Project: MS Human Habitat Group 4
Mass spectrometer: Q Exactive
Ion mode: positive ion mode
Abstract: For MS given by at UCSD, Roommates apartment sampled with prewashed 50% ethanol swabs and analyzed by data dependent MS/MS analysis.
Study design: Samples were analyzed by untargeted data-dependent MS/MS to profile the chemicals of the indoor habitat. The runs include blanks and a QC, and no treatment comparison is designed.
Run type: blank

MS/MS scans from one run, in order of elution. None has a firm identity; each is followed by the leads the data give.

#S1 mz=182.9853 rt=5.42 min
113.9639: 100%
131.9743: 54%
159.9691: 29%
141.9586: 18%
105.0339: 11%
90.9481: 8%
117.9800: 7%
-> Reads as inorganic or metal-containing ion. Confidence 0.80.

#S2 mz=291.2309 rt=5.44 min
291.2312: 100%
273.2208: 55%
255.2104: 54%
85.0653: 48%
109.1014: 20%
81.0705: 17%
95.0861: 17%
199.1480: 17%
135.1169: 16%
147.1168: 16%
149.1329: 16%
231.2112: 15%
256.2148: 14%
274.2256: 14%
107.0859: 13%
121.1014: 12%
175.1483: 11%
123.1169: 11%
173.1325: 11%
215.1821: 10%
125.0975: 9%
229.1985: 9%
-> Best ion formula, uncertain: C17H32NaO2+.

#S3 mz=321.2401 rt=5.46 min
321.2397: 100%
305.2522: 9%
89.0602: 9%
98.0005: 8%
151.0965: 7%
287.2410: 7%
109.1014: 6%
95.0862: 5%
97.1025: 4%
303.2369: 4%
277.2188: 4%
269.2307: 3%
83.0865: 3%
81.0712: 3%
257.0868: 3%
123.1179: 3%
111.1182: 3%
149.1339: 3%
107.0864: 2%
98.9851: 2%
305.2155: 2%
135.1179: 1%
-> Likely formula C18H34O3 ([M+Na]+, ion C18H34NaO3+).

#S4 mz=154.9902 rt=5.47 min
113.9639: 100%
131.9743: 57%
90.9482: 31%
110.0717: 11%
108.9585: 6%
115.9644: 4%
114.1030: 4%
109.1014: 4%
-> Reads as inorganic or metal-containing ion. Confidence 0.80.

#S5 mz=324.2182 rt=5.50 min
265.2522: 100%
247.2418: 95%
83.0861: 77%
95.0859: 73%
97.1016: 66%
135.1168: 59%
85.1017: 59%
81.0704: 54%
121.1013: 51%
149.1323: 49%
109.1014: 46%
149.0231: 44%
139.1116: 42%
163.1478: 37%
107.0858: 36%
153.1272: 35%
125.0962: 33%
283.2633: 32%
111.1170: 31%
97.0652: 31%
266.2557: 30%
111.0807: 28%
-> Likely formula C18H26O4 ([M+NH4]+, ion C18H30NO4+). Confidence 0.92.
Annotated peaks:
81.0704 C6H9+
83.0861 C6H11+
85.1017 C6H13+
95.0859 C7H11+
97.0652 C6H9O+
97.1016 C7H13+
107.0858 C8H11+
109.1014 C8H13+
111.0807 C7H11O+
111.1170 C8H15+
121.1013 C9H13+
125.0962 C8H13O+
135.1168 C10H15+
139.1116 C9H15O+
149.0231 C8H5O3+
149.1323 C11H17+
153.1272 C10H17O+
163.1478 C12H19+

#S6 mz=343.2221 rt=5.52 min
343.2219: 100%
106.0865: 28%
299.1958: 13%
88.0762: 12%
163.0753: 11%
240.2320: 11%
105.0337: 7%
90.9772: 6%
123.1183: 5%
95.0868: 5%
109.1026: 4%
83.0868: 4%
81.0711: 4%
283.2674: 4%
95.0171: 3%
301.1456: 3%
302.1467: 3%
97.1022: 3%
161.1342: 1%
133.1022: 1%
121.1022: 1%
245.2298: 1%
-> Low-mass fragments fit 106.0865 C4H12NO2+, 88.0762 C4H10NO+. Formula: undetermined. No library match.

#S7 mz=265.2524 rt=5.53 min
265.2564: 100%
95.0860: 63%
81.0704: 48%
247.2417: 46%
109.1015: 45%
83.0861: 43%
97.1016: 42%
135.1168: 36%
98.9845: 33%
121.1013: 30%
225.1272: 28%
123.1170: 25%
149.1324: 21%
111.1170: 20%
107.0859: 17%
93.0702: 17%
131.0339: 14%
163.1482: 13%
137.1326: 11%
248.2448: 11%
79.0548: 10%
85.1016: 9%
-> Neutral losses: H2O to 247.2417. Low-mass fragments fit 163.1482 C12H19+, 149.1324 C11H17+, 137.1326 C10H17+, 135.1168 C10H15+, 123.1170 C9H15+, 121.1013 C9H13+, 111.1170 C8H15+, 109.1015 C8H13+, 107.0859 C8H11+, 97.1016 C7H13+, 95.0860 C7H11+, 93.0702 C7H9+, 85.1016 C6H13+, 83.0861 C6H11+, 81.0704 C6H9+, 79.0548 C6H7+. Formula: undetermined. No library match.

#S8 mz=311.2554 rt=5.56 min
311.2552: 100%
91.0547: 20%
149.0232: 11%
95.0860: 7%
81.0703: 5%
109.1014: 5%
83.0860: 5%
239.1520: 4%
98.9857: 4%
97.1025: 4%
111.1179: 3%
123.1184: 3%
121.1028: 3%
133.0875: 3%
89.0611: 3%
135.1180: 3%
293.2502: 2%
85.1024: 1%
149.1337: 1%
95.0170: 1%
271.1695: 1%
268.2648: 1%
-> Best ion formula, uncertain: C17H36NaO3+.

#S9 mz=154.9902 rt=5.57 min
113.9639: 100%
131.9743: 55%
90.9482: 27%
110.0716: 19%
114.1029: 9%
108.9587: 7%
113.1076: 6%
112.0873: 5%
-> Reads as iron adduct ion (FeC4H7N2O+). Confidence 0.95.

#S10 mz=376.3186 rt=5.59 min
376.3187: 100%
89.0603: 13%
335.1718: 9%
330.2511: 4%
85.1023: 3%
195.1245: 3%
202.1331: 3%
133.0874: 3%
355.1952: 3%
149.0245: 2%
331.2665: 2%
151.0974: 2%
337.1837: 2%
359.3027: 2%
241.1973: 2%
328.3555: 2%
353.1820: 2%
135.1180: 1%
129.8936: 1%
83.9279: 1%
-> Best ion formula, uncertain: C22H43NNaO2+. This ion alone may not settle the call.

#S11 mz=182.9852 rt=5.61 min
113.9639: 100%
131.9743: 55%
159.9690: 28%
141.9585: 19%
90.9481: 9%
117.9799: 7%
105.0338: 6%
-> Reads as inorganic or metal-containing ion. Confidence 0.80.

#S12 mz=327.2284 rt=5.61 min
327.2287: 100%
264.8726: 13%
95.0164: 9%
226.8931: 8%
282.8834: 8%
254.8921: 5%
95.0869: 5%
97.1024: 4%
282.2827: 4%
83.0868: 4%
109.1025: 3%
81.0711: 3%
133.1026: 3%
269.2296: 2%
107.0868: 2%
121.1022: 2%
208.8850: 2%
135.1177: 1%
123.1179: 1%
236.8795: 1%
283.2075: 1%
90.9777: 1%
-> Best ion formula, uncertain: C17H31N2O4+. This spectrum alone may not be enough to confirm it.

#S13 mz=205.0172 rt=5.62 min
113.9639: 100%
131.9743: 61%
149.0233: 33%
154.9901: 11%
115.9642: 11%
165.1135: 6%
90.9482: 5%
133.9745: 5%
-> Reads as iron adduct ion (FeC7H9N4+). Confidence 0.77.

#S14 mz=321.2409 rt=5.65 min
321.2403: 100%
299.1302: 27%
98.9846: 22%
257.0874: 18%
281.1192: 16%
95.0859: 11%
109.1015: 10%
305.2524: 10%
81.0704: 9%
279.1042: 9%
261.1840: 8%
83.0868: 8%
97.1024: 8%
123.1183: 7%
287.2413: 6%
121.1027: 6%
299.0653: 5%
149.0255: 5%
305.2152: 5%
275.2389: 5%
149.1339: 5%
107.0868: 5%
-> Best ion formula, uncertain: C18H34NaO3+. This scan alone may not settle the call.

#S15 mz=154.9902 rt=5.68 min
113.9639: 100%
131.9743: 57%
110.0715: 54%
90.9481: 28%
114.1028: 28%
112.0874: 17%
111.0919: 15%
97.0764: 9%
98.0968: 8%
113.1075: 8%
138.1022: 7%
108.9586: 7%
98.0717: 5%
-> Reads as iron adduct ion (FeC4H7N2O+). Confidence 0.95.

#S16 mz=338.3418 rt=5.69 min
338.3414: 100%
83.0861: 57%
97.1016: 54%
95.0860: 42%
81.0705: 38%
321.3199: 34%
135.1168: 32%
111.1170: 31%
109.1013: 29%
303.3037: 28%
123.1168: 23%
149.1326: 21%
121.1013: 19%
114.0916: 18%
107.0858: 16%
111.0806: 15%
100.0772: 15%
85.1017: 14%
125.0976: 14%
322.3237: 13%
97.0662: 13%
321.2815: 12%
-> Likely formula C22H43NO ([M+H]+, ion C22H44NO+). Confidence 0.96.
Annotated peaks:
81.0705 C6H9+
83.0861 C6H11+
85.1017 C6H13+
95.0860 C7H11+
97.1016 C7H13+
107.0858 C8H11+
109.1013 C8H13+
111.0806 C7H11O+
111.1170 C8H15+
114.0916 C6H12NO+
121.1013 C9H13+
123.1168 C9H15+
135.1168 C10H15+
149.1326 C11H17+
338.3414 C22H44NO+ (precursor)

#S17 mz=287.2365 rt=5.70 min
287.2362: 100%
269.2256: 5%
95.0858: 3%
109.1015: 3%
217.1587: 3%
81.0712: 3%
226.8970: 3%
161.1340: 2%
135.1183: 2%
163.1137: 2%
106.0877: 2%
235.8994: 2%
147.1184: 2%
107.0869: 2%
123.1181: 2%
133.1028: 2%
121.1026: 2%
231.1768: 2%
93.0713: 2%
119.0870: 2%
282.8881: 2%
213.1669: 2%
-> The ion is C20H31O+.

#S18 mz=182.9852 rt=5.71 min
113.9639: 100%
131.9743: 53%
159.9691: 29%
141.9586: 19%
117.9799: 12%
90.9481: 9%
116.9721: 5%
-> Reads as inorganic or metal-containing ion. Confidence 0.80.

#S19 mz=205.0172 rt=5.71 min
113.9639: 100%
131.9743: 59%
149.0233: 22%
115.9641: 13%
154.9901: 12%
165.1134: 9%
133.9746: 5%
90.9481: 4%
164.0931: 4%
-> Reads as iron adduct ion (FeC7H9N4+). Confidence 0.77.

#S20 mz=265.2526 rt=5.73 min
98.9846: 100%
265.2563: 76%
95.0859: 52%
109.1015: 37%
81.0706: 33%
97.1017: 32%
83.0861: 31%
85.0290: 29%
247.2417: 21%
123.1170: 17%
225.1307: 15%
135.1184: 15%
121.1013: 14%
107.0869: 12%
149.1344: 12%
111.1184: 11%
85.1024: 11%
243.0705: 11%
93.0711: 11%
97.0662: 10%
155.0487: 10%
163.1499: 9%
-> Neutral losses: H2O to 247.2417. Low-mass fragments fit 123.1170 C9H15+, 121.1013 C9H13+, 109.1015 C8H13+, 97.1017 C7H13+, 95.0859 C7H11+, 83.0861 C6H11+, 81.0706 C6H9+. Formula: undetermined. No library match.

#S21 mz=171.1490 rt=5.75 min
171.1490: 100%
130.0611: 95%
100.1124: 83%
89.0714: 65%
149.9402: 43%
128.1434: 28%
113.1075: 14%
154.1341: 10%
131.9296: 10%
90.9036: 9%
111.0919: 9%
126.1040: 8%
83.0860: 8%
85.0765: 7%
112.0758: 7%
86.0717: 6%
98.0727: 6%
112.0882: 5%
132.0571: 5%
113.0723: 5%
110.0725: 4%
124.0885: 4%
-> Best ion formula, uncertain: C9H19N2O+. Confidence 0.64.
Annotated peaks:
83.0860 C6H11+
85.0765 C4H9N2+
89.0714 C3H9N2O+
100.1124 C6H14N+
111.0919 C6H11N2+
112.0758 C6H10NO+
113.1075 C6H13N2+
128.1434 C8H18N+
171.1490 C9H19N2O+ (precursor)

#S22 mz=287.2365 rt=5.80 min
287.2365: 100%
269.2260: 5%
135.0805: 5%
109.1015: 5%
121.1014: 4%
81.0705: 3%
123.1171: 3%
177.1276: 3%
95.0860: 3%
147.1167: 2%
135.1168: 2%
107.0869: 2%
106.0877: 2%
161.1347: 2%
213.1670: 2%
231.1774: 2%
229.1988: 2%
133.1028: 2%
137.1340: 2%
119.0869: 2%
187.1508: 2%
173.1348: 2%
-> The ion is C20H31O+.
